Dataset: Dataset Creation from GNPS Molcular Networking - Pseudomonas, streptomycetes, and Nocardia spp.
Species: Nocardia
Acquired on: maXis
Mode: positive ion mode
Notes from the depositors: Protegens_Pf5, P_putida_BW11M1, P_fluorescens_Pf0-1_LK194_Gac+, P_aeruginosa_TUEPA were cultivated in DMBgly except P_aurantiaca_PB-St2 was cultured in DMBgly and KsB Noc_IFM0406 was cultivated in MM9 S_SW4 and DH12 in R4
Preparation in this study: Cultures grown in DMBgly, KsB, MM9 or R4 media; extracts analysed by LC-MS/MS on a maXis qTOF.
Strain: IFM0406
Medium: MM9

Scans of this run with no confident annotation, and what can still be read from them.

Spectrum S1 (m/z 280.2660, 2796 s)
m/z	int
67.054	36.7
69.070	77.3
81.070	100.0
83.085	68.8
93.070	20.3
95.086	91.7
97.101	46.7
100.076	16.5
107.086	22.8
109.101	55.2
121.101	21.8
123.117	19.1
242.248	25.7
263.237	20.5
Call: The ion is C18H34NO+. Likely class: Fatty Acyls. Estimated probability 1.00.
Assigned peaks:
  67.054 C5H7+
  69.070 C5H9+
  81.070 C6H9+
  83.085 C6H11+
  93.070 C7H9+
  95.086 C7H11+
  97.101 C7H13+
  100.076 C5H10NO+
  107.086 C8H11+
  109.101 C8H13+
  121.101 C9H13+
  123.117 C9H15+
  242.248 C15H32NO+ (C3H2 lost)
  263.237 C18H31O+ (NH3 lost)

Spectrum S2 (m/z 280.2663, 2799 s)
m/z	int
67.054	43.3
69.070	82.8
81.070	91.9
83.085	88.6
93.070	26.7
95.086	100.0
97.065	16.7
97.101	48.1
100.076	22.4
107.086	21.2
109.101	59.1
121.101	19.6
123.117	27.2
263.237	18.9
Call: The ion is C18H34NO+. Likely class: Fatty Acyls. Estimated probability 1.00.
Assigned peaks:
  67.054 C5H7+
  69.070 C5H9+
  81.070 C6H9+
  83.085 C6H11+
  93.070 C7H9+
  95.086 C7H11+
  97.065 C6H9O+
  97.101 C7H13+
  100.076 C5H10NO+
  107.086 C8H11+
  109.101 C8H13+
  121.101 C9H13+
  123.117 C9H15+
  263.237 C18H31O+ (NH3 lost)

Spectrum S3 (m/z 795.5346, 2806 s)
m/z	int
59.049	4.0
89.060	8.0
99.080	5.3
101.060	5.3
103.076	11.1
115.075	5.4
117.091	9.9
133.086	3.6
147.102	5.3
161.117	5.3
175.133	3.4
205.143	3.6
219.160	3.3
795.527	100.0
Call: Small ions: 89.060 C4H9O2+, 59.049 C3H7O+. Often a marker: 89.060 (polyethylene glycol unit); isomers are possible. No confident formula. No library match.

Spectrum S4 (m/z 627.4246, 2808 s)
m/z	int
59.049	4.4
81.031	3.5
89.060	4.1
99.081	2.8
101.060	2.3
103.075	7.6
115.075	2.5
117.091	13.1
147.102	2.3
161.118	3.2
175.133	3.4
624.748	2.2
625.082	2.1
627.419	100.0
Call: Small ions: 89.060 C4H9O2+, 59.049 C3H7O+. Often a marker: 89.060 (polyethylene glycol unit); isomers are possible. No confident formula. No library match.

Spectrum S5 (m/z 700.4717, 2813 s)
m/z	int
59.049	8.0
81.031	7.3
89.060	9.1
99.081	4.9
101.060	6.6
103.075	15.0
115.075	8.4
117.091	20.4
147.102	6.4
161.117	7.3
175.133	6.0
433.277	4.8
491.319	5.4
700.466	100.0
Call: Small ions: 89.060 C4H9O2+, 59.049 C3H7O+. Often a marker: 89.060 (polyethylene glycol unit); isomers are possible. Formula candidates: C37H66NO11+ 0.30. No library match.

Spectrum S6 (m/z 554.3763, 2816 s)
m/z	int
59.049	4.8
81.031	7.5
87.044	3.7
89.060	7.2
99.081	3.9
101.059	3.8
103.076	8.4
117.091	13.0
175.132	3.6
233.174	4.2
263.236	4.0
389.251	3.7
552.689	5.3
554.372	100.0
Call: Best ion formula, uncertain: C30H52NO8+. This spectrum alone may not be enough to confirm it. Estimated probability 0.57.
Assigned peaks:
  59.049 C3H7O+
  87.044 C4H7O2+
  99.081 C6H11O+
  101.059 C5H9O2+
  103.076 C5H11O2+
  117.091 C6H13O2+
  175.132 C9H19O3+
  233.174 C12H25O4+
  263.236 C18H31O+
  389.251 C20H37O7+
  554.372 C30H52NO8+ precursor
Structure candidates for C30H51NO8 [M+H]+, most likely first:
  CCC1OC(=O)CC(O)C(C)C(OC2OC(C)CC(N(C)C)C2O)C(C)CC(C)C(=O)C=CC2(C)OC2C1C (0.13)
  Izenamicin B2, CCC1OC(=O)CC(O)C(C)C(OC2OC(C)CC(N(C)C)C2O)C(C)CC(C)C(=O)C=CC(C)=CC1CO (0.10)
  CCC1OC(=O)C(C)=CC(C)C(OC2OC(C)CC(N(C)C)C2O)C(C)(OC)CC(C)C(=O)C(C)=CC1(C)O (0.07)
  CCC1OC(=O)C(C)C(O)C(C)C(OC2OC(C)CC(N(C)C)C2O)C(C)(OC)CC(C)=C2OC1(C)C=C2C (0.05)
  none of these (0.65)

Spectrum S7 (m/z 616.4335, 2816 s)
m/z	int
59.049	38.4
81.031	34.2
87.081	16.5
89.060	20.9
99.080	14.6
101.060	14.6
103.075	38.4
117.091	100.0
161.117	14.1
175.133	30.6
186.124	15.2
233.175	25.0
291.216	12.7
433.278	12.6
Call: Small ions: 89.060 C4H9O2+, 59.049 C3H7O+. Often a marker: 89.060 (polyethylene glycol unit); isomers are possible. No confident formula. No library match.

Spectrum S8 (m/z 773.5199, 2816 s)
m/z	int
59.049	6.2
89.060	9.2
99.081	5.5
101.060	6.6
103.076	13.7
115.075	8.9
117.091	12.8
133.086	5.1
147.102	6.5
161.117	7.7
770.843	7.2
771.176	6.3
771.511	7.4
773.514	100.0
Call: Small ions: 89.060 C4H9O2+, 59.049 C3H7O+. Often a marker: 89.060 (polyethylene glycol unit); isomers are possible. No confident formula. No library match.

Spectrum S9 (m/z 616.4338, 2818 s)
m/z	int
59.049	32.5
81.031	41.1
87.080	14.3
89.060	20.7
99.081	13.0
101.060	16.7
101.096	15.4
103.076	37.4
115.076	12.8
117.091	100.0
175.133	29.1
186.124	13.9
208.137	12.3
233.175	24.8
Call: Small ions: 89.060 C4H9O2+, 59.049 C3H7O+. Often a marker: 89.060 (polyethylene glycol unit); isomers are possible. No confident formula. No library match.

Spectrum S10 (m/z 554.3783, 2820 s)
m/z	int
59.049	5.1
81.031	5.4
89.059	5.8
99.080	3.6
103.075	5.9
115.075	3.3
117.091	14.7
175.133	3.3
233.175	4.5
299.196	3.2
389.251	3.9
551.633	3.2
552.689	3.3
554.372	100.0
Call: Small ions: 89.059 C4H9O2+, 59.049 C3H7O+. Often a marker: 89.059 (polyethylene glycol unit); isomers are possible. No confident formula. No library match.

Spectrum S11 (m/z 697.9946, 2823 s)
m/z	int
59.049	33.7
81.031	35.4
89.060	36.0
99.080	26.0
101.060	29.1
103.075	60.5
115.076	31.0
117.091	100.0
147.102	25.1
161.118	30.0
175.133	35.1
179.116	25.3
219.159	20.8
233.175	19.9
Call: Small ions: 89.060 C4H9O2+, 59.049 C3H7O+. Often a marker: 89.060 (polyethylene glycol unit); isomers are possible. No confident formula. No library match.

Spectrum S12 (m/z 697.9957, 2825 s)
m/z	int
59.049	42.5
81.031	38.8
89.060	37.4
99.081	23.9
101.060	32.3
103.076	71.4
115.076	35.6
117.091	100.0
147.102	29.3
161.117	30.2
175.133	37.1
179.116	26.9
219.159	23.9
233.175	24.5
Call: Small ions: 89.060 C4H9O2+, 59.049 C3H7O+. Often a marker: 89.060 (polyethylene glycol unit); isomers are possible. No confident formula. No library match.

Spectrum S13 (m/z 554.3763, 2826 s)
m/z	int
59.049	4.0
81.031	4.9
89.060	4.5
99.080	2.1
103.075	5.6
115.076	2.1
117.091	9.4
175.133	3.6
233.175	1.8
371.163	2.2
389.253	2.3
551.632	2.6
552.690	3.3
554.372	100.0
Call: Small ions: 115.076 C6H11O2+, 89.060 C4H9O2+, 59.049 C3H7O+. Often a marker: 89.060 (polyethylene glycol unit); isomers are possible. No confident formula. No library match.

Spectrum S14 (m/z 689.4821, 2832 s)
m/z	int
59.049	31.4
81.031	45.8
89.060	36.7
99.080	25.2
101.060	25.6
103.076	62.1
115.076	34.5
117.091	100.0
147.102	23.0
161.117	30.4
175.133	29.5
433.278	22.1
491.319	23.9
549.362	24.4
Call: Small ions: 89.060 C4H9O2+, 59.049 C3H7O+. Often a marker: 89.060 (polyethylene glycol unit); isomers are possible. No confident formula. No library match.

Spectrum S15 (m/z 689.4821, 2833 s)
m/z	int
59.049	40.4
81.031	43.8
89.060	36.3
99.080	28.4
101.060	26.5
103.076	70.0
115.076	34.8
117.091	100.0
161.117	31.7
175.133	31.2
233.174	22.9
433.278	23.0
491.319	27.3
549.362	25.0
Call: Small ions: 89.060 C4H9O2+, 59.049 C3H7O+. Often a marker: 89.060 (polyethylene glycol unit); isomers are possible. No confident formula. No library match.

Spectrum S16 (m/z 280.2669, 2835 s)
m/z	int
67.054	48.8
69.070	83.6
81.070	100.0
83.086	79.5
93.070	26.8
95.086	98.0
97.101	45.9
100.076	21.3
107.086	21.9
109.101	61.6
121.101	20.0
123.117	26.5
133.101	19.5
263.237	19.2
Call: The ion is C18H34NO+. Likely class: Fatty Acyls. Estimated probability 1.00.
Assigned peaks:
  67.054 C5H7+
  69.070 C5H9+
  81.070 C6H9+
  83.086 C6H11+
  93.070 C7H9+
  95.086 C7H11+
  97.101 C7H13+
  100.076 C5H10NO+
  107.086 C8H11+
  109.101 C8H13+
  121.101 C9H13+
  123.117 C9H15+
  133.101 C10H13+
  263.237 C18H31O+ (NH3 lost)

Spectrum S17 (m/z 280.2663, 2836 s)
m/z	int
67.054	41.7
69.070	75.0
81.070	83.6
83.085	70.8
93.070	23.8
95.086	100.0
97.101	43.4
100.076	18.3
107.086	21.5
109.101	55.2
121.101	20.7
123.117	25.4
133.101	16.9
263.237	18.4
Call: The ion is C18H34NO+. Likely class: Fatty Acyls. Estimated probability 1.00.
Assigned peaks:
  67.054 C5H7+
  69.070 C5H9+
  81.070 C6H9+
  83.085 C6H11+
  93.070 C7H9+
  95.086 C7H11+
  97.101 C7H13+
  100.076 C5H10NO+
  107.086 C8H11+
  109.101 C8H13+
  121.101 C9H13+
  123.117 C9H15+
  133.101 C10H13+
  263.237 C18H31O+ (NH3 lost)

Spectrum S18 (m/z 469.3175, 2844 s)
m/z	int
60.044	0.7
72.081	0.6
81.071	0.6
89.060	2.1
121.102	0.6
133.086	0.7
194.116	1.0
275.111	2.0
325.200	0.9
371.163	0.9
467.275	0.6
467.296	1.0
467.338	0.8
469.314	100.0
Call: Best ion formula, uncertain: C24H46NaO7+. Estimated probability 0.53.
Assigned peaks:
  81.071 C6H9+
  121.102 C9H13+
  325.200 C16H30NaO5+
  469.314 C24H46NaO7+ precursor
Structure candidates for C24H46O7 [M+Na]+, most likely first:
  CCCCCCCCCCCCCCCCCC(=O)OC1OC(CO)C(O)C(O)C1O (0.35)
  none of these (0.65)

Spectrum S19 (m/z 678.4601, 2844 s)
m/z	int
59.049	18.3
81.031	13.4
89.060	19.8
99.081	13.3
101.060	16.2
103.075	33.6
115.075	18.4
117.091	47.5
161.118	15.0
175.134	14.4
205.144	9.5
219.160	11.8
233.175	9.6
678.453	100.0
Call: Small ions: 89.060 C4H9O2+, 59.049 C3H7O+. Often a marker: 89.060 (polyethylene glycol unit); isomers are possible. No confident formula. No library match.

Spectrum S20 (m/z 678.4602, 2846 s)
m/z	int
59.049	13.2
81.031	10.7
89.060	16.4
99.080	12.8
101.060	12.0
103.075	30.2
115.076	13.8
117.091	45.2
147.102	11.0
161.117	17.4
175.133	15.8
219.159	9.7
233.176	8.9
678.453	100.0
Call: Small ions: 89.060 C4H9O2+, 59.049 C3H7O+. Often a marker: 89.060 (polyethylene glycol unit); isomers are possible. Formula candidates: C38H64NO9+ 0.14. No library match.

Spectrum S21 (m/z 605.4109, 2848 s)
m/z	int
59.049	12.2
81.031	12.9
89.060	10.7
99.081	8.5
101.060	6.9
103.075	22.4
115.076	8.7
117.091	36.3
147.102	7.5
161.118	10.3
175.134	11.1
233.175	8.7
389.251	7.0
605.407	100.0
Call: Small ions: 89.060 C4H9O2+, 59.049 C3H7O+. Often a marker: 89.060 (polyethylene glycol unit); isomers are possible. No confident formula. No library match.

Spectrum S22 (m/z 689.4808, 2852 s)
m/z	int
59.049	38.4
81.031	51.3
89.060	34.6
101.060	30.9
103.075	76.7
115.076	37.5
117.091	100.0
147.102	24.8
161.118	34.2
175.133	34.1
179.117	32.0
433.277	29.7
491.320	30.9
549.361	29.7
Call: Small ions: 89.060 C4H9O2+, 59.049 C3H7O+. Often a marker: 89.060 (polyethylene glycol unit); isomers are possible. No confident formula. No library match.

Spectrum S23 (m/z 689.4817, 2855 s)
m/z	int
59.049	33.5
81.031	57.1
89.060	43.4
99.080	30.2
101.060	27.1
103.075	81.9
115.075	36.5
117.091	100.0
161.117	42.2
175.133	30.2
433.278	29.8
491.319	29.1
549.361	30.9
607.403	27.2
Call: Small ions: 89.060 C4H9O2+, 59.049 C3H7O+. Often a marker: 89.060 (polyethylene glycol unit); isomers are possible. No confident formula. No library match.

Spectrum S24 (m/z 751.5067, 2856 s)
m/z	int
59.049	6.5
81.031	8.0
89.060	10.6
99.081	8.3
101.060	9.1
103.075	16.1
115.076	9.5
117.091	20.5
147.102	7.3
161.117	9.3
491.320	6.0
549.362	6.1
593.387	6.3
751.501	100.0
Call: Small ions: 89.060 C4H9O2+, 59.049 C3H7O+. Often a marker: 89.060 (polyethylene glycol unit); isomers are possible. No confident formula. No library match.

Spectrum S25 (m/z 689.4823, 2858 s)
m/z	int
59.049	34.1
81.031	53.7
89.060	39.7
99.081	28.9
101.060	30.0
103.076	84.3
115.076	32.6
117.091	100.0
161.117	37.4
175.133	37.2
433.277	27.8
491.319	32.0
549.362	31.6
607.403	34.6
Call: Small ions: 89.060 C4H9O2+, 59.049 C3H7O+. Often a marker: 89.060 (polyethylene glycol unit); isomers are possible. No confident formula. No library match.

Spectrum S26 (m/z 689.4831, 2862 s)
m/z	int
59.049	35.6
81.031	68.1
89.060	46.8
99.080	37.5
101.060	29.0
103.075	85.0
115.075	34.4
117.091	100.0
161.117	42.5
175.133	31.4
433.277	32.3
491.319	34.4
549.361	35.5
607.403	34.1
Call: Small ions: 89.060 C4H9O2+, 59.049 C3H7O+. Often a marker: 89.060 (polyethylene glycol unit); isomers are possible. No confident formula. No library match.

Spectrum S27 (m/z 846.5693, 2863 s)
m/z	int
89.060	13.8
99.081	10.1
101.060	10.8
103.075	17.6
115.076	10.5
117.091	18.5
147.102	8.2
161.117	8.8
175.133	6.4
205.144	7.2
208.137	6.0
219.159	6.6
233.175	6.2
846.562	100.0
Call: Small ions: 89.060 C4H9O2+. Often a marker: 89.060 (polyethylene glycol unit); isomers are possible. No confident formula. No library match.

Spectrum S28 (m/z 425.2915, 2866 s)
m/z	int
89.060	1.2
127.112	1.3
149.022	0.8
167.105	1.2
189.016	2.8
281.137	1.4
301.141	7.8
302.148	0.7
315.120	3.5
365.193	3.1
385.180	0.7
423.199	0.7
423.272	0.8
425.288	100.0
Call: Small ions: 127.112 C8H15O+, 89.060 C4H9O2+. Often a marker: 89.060 (polyethylene glycol unit); isomers are possible. No confident formula. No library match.

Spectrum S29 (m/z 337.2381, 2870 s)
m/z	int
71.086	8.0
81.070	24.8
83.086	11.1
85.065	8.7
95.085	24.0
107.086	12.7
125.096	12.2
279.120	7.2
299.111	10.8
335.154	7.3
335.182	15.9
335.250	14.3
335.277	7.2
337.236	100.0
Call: Best ion formula, uncertain: C20H33O4+. This spectrum alone may not be enough to confirm it. Estimated probability 0.71.
Assigned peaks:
  71.086 C5H11+
  81.070 C6H9+
  83.086 C6H11+
  85.065 C5H9O+
  95.085 C7H11+
  107.086 C8H11+
  125.096 C8H13O+
  337.236 C20H33O4+ precursor
